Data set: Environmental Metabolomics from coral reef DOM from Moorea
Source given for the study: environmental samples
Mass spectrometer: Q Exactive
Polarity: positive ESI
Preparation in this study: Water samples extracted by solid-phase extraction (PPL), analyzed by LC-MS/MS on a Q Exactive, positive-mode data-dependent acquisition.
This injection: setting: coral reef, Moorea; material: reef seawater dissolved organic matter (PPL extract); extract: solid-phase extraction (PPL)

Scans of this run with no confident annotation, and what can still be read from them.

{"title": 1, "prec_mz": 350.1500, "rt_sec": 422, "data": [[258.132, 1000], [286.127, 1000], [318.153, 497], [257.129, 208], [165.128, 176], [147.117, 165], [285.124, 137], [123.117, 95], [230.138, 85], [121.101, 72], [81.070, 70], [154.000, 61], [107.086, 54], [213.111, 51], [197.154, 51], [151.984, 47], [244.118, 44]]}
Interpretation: Small ions: 165.128 C11H17O+, 147.117 C11H15+, 123.117 C9H15+, 121.101 C9H13+, 107.086 C8H11+, 81.070 C6H9+.

{"title": 2, "prec_mz": 371.1585, "charge_state": "1+", "rt_sec": 422, "data": [[339.133, 1000, "C17H20N2NaO4+ (CH4O lost)"], [115.076, 250, "C6H11O2+"], [173.097, 145, "C12H13O+ (C6H11N2NaO4 lost)"], [215.107, 142, "C14H15O2+ (C4H9N2NaO3 lost)"], [116.079, 138], [93.070, 130, "C7H9+"], [97.065, 129, "C6H9O+"], [145.101, 121, "C11H13+"], [201.092, 118, "C13H13O2+ (C5H11N2NaO3 lost)"], [109.065, 116, "C7H9O+"], [275.128, 115, "C16H19O4+ (C2H5N2NaO lost)"], [105.070, 113, "C8H9+"], [107.086, 112, "C8H11+"], [121.101, 108, "C9H13+"], [121.065, 106, "C8H9O+"], [261.112, 103, "C15H17O4+ (C3H7N2NaO lost)"], [233.116, 103], [119.086, 95, "C9H11+"]]}
Interpretation: Ion C18H24N2NaO5+, likely [M+Na]+ of C18H24N2O5; structure open. Another ion of the same compound would help confirm this. Confidence 0.84.

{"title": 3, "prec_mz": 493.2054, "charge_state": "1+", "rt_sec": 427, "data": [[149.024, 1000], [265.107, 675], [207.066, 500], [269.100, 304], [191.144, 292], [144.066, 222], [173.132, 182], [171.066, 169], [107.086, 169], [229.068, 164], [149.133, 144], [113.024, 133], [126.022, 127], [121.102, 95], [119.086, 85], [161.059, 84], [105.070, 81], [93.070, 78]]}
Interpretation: Small ions: 173.132 C13H17+, 149.133 C11H17+, 144.066 C6H10NO3+, 121.102 C9H13+, 119.086 C9H11+, 113.024 C5H5O3+, 107.086 C8H11+, 105.070 C8H9+, 93.070 C7H9+.

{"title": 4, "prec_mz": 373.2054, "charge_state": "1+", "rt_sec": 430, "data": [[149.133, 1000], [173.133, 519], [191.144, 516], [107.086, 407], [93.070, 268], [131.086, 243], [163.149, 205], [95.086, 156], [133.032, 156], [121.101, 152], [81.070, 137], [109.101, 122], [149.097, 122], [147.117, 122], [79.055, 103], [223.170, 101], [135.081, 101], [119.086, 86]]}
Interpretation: Candidate ion formulas, none certain: C19H33O5S+ 0.80. If C19H33O5S+: assigned ions: 223.170 C14H23O2+, 191.144 C13H19O+, 173.133 C13H17+, 163.149 C12H19+, 149.133 C11H17+, 149.097 C10H13O+, 147.117 C11H15+, 135.081 C9H11O+, 133.032 C5H9O2S+, 131.086 C10H11+, 121.101 C9H13+, 119.086 C9H11+, 109.101 C8H13+, 107.086 C8H11+, 95.086 C7H11+, 93.070 C7H9+, 81.070 C6H9+, 79.055 C6H7+.

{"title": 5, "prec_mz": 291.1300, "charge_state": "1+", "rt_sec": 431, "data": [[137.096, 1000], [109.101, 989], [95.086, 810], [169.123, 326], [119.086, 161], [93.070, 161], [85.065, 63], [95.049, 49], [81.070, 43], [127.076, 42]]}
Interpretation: Small ions: 169.123 C10H17O2+, 137.096 C9H13O+, 119.086 C9H11+, 109.101 C8H13+, 95.086 C7H11+, 93.070 C7H9+, 85.065 C5H9O+.

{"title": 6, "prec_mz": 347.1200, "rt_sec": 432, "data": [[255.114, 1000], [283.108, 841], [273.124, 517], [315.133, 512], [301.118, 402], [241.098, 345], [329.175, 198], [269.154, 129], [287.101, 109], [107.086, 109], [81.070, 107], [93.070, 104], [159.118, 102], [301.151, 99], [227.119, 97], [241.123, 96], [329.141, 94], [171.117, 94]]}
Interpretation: Small ions: 107.086 C8H11+, 93.070 C7H9+, 81.070 C6H9+.

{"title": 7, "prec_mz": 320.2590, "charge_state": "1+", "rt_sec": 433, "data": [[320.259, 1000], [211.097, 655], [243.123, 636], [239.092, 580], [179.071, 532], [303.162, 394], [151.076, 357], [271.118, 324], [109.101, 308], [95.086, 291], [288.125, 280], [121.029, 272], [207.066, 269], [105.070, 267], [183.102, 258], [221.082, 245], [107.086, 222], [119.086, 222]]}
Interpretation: Ion formula probably C20H34NO2+.

{"title": 8, "prec_mz": 331.1909, "charge_state": "1+", "rt_sec": 435, "data": [[331.191, 1000, "C20H27O4+ precursor"], [229.135, 319], [303.170, 169], [313.181, 114, "C20H25O3+ (H2O lost)"], [299.138, 108], [160.076, 103], [271.143, 96], [151.076, 81, "C9H11O2+ (C11H16O2 lost)"], [257.127, 78], [234.162, 70, "C15H22O2+•"], [275.128, 69, "C16H19O4+ (C4H8 lost)"], [149.096, 66, "C10H13O+ (C10H14O3 lost)"], [269.129, 65], [159.117, 63, "C12H15+ (C8H12O4 lost)"], [177.091, 63, "C11H13O2+ (C9H14O2 lost)"], [211.113, 59, "C15H15O+ (C5H12O3 lost)"], [157.102, 58, "C12H13+ (C8H14O4 lost)"], [149.060, 55, "C9H9O2+ (C11H18O2 lost)"]]}
Interpretation: Ion formula probably C20H27O4+. Confidence 0.88.

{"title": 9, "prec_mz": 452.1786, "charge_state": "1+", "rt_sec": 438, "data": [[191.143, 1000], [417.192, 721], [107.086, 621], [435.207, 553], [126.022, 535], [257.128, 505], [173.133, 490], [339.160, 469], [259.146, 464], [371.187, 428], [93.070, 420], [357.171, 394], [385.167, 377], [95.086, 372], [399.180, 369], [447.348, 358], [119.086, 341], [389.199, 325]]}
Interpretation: Small ions: 173.133 C13H17+, 119.086 C9H11+, 107.086 C8H11+, 95.086 C7H11+, 93.070 C7H9+.

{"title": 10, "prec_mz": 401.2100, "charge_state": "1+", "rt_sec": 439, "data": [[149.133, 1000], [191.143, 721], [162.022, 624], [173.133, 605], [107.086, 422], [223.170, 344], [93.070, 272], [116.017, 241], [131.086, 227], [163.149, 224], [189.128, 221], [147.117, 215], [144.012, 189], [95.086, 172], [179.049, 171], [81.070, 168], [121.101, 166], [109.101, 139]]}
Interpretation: Small ions: 173.133 C13H17+, 163.149 C12H19+, 149.133 C11H17+, 147.117 C11H15+, 131.086 C10H11+, 121.101 C9H13+, 109.101 C8H13+, 107.086 C8H11+, 95.086 C7H11+, 93.070 C7H9+, 81.070 C6H9+. Candidate ion formulas, none certain: C19H33N2O5S+ 0.29.

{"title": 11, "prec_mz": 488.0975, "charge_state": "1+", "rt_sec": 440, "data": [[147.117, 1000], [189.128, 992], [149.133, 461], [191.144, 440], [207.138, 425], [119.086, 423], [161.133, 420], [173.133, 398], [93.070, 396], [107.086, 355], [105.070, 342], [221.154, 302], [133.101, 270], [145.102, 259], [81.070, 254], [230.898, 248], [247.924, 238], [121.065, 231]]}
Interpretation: Small ions: 173.133 C13H17+, 161.133 C12H17+, 149.133 C11H17+, 147.117 C11H15+, 145.102 C11H13+, 133.101 C10H13+, 121.065 C8H9O+, 119.086 C9H11+, 107.086 C8H11+, 105.070 C8H9+, 93.070 C7H9+, 81.070 C6H9+.

{"title": 12, "prec_mz": 191.1433, "charge_state": "1+", "rt_sec": 444, "data": [[191.144, 1000, "C13H19O+ precursor"], [173.097, 275], [173.133, 226, "C13H17+ (H2O lost)"], [131.086, 213, "C10H11+ (C3H8O lost)"], [107.086, 213, "C8H11+ (C5H8O lost)"], [149.097, 145, "C10H13O+ (C3H6 lost)"], [145.102, 139, "C11H13+ (C2H6O lost)"], [149.133, 139, "C11H17+ (C2H2O lost)"], [93.070, 120, "C7H9+ (C6H10O lost)"], [147.117, 119, "C11H15+ (C2H4O lost)"], [121.102, 111, "C9H13+ (C4H6O lost)"], [135.081, 105, "C9H11O+ (C4H8 lost)"], [133.101, 92, "C10H13+ (C3H6O lost)"], [105.070, 89, "C8H9+ (C5H10O lost)"], [119.086, 76, "C9H11+ (C4H8O lost)"], [91.055, 68, "C7H7+ (C6H12O lost)"], [79.055, 66, "C6H7+ (C7H12O lost)"], [117.070, 65, "C9H9+ (C4H10O lost)"]]}
Interpretation: The ion is C13H19O+. Confidence 1.00.

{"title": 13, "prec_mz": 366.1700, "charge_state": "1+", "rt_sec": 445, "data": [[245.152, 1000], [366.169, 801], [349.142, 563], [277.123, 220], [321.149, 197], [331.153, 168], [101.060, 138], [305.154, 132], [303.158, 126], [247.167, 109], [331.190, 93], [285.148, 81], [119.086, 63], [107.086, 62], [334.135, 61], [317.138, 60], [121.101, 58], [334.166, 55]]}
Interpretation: Mass differences fit NH3 to 349.142, CH3NO to 321.149. Small ions: 121.101 C9H13+, 119.086 C9H11+, 107.086 C8H11+, 101.060 C5H9O2+.

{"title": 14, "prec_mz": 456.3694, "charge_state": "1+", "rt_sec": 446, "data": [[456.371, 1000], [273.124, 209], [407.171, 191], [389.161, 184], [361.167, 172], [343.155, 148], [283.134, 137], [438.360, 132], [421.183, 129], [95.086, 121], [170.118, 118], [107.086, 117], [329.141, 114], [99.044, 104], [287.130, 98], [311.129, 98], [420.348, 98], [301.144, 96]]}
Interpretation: The ion is C26H50NO5+. This scan alone may not settle the call.

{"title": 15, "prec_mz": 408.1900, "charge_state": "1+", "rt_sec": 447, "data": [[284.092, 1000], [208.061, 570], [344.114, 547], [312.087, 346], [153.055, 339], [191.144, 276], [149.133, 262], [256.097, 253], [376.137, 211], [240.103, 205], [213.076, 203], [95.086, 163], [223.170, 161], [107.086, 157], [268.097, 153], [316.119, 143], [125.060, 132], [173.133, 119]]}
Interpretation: Small ions: 173.133 C13H17+, 153.055 C8H9O3+, 149.133 C11H17+, 125.060 C7H9O2+, 107.086 C8H11+, 95.086 C7H11+. Candidate ion formulas, none certain: C21H27N3NaO4+ 0.09.

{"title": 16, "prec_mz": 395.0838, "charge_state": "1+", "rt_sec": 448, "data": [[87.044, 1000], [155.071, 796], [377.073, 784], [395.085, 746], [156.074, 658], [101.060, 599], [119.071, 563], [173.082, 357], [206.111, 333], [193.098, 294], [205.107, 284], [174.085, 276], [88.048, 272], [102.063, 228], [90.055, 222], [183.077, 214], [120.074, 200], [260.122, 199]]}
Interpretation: Mass differences fit H2O to 377.073. Small ions: 155.071 C8H11O3+, 119.071 C5H11O3+, 101.060 C5H9O2+, 90.055 C3H8NO2+, 87.044 C4H7O2+.

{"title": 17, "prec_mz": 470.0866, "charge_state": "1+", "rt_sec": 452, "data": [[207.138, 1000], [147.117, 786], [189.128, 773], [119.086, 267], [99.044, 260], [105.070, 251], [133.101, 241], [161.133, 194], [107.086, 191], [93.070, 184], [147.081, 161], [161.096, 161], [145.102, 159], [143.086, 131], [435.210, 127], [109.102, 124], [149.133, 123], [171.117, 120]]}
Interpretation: Small ions: 171.117 C13H15+, 161.133 C12H17+, 149.133 C11H17+, 147.117 C11H15+, 145.102 C11H13+, 143.086 C11H11+, 133.101 C10H13+, 119.086 C9H11+, 109.102 C8H13+, 107.086 C8H11+, 105.070 C8H9+, 99.044 C5H7O2+, 93.070 C7H9+.

{"title": 18, "prec_mz": 390.1954, "charge_state": "1+", "rt_sec": 454, "data": [[176.038, 1000, "C6H10NO3S+"], [147.117, 483, "C11H15+"], [165.128, 388, "C11H17O+"], [135.011, 359, "C4H7O3S+"], [123.117, 246, "C9H15+"], [81.070, 205, "C6H9+"], [121.102, 181, "C9H13+"], [107.086, 161, "C8H11+"], [144.066, 144, "C6H10NO3+"], [102.055, 139, "C4H8NO2+"], [105.070, 127, "C8H9+"], [132.012, 112, "C4H6NO2S+"], [112.040, 110, "C5H6NO2+"], [95.086, 103, "C7H11+"], [119.086, 98, "C9H11+"], [141.091, 82, "C8H13O2+"], [192.033, 75, "C6H10NO4S+ (C12H22O2 lost)"], [93.070, 69, "C7H9+"]]}
Interpretation: Ion formula probably C18H32NO6S+. Confidence 0.57.

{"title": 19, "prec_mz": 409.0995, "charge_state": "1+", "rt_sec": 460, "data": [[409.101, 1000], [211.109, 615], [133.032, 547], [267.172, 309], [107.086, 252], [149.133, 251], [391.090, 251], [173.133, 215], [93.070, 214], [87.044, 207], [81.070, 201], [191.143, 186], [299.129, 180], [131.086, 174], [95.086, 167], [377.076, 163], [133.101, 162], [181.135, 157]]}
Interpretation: Mass differences fit H2O to 391.090. Small ions: 173.133 C13H17+, 149.133 C11H17+, 133.101 C10H13+, 131.086 C10H11+, 107.086 C8H11+, 95.086 C7H11+, 93.070 C7H9+, 87.044 C4H7O2+, 81.070 C6H9+.

{"title": 20, "prec_mz": 285.1237, "charge_state": "1+", "rt_sec": 464, "data": [[285.123, 1000, "C16H17N2O3+ precursor"], [267.113, 406, "C16H15N2O2+ (H2O lost)"], [239.119, 321, "C15H15N2O+ (CH2O2 lost)"], [235.133, 290], [193.086, 268, "C11H13O3+ (C5H4N2 lost)"], [258.113, 220, "C15H16NO3+ (HCN lost)"], [119.086, 181, "C9H11+ (C7H6N2O3 lost)"], [243.175, 179], [189.128, 175, "C13H17O+ (C3N2O2 lost)"], [165.091, 171, "C10H13O2+ (C6H4N2O lost)"], [107.086, 144, "C8H11+ (C8H6N2O3 lost)"], [147.081, 140, "C10H11O+ (C6H6N2O2 lost)"], [175.112, 135, "C12H15O+ (C4H2N2O2 lost)"], [105.070, 133, "C8H9+ (C8H8N2O3 lost)"], [179.107, 132], [133.101, 131, "C10H13+ (C6H4N2O3 lost)"], [175.076, 126, "C11H11O2+ (C5H6N2O lost)"], [217.123, 125, "C14H17O2+ (C2N2O lost)"]]}
Interpretation: Ion formula probably C16H17N2O3+. Confidence 0.80.

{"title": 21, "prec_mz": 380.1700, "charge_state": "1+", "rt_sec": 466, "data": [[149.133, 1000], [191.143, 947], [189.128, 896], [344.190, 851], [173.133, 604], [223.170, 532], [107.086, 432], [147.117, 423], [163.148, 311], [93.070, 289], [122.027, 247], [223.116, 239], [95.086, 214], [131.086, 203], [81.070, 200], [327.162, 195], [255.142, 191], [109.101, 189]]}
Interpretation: Small ions: 173.133 C13H17+, 163.148 C12H19+, 149.133 C11H17+, 147.117 C11H15+, 131.086 C10H11+, 109.101 C8H13+, 107.086 C8H11+, 95.086 C7H11+, 93.070 C7H9+, 81.070 C6H9+.

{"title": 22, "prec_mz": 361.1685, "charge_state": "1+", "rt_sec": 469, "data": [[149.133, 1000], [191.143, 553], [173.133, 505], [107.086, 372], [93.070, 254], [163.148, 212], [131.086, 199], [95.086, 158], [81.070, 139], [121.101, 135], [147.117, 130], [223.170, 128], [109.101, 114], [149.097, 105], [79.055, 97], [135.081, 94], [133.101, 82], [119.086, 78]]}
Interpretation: Candidate ion formulas, none certain: C17H29O6S+ 0.85; C20H26ClN2O2+ 0.08. If C17H29O6S+: main product ions: 223.170 C14H23O2+, 191.143 C13H19O+, 173.133 C13H17+, 163.148 C12H19+, 149.133 C11H17+, 149.097 C10H13O+, 147.117 C11H15+, 135.081 C9H11O+, 133.101 C10H13+, 131.086 C10H11+, 121.101 C9H13+, 119.086 C9H11+, 109.101 C8H13+, 107.086 C8H11+, 95.086 C7H11+, 93.070 C7H9+, 81.070 C6H9+, 79.055 C6H7+.

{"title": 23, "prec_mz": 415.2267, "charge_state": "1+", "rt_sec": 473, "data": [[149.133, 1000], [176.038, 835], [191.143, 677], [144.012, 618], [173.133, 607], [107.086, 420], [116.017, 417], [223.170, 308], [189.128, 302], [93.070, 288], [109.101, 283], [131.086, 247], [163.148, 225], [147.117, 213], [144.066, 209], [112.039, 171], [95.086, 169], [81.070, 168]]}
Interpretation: Candidate ion formulas, none certain: C20H35N2O5S+ 0.66. The first would be C20H34N2O5S as [M+H]+. If C20H35N2O5S+: fragment formulas: 223.170 C14H23O2+, 191.143 C13H19O+, 189.128 C13H17O+, 176.038 C6H10NO3S+, 173.133 C13H17+, 163.148 C12H19+, 149.133 C11H17+, 147.117 C11H15+, 144.066 C6H10NO3+, 144.012 C5H6NO2S+, 131.086 C10H11+, 116.017 C4H6NOS+, 112.039 C5H6NO2+, 109.101 C8H13+, 107.086 C8H11+, 95.086 C7H11+, 93.070 C7H9+, 81.070 C6H9+.

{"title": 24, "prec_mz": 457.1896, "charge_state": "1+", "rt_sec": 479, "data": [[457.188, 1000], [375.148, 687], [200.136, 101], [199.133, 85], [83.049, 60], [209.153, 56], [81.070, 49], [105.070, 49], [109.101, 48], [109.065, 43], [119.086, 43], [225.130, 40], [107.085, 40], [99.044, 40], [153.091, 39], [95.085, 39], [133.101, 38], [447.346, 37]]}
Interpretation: Small ions: 133.101 C10H13+, 119.086 C9H11+, 109.101 C8H13+, 109.065 C7H9O+, 107.085 C8H11+, 105.070 C8H9+, 99.044 C5H7O2+, 95.085 C7H11+, 83.049 C5H7O+, 81.070 C6H9+. Candidate ion formulas, none certain: C25H30ClN2O4+ 0.19.

{"title": 25, "prec_mz": 247.1000, "rt_sec": 482, "data": [[187.079, 1000, "C9H15O2S+ (C2H4O2 lost)"], [145.068, 641, "C7H13OS+ (C4H6O3 lost)"], [83.086, 570, "C6H11+ (C5H8O4S lost)"], [247.099, 469, "C11H19O4S+ precursor"], [111.081, 360, "C7H11O+ (C4H8O3S lost)"], [103.039, 337, "C4H7O3+ (C7H12OS lost)"], [119.016, 255, "C4H7O2S+ (C7H12O2 lost)"], [187.112, 198], [169.068, 162, "C9H13OS+ (C2H6O3 lost)"], [141.073, 161, "C8H13S+ (C3H6O4 lost)"], [107.086, 123, "C8H11+ (C3H8O4S lost)"], [129.091, 121, "C7H13O2+ (C4H6O2S lost)"], [86.990, 116, "C3H3OS+ (C8H16O3 lost)"], [159.081, 108, "C11H11O+ (H8O3S lost)"], [173.097, 100], [173.132, 98], [159.117, 97], [93.070, 96, "C7H9+ (C4H10O4S lost)"]]}
Interpretation: Ion formula probably C11H19O4S+. Confidence 0.57.
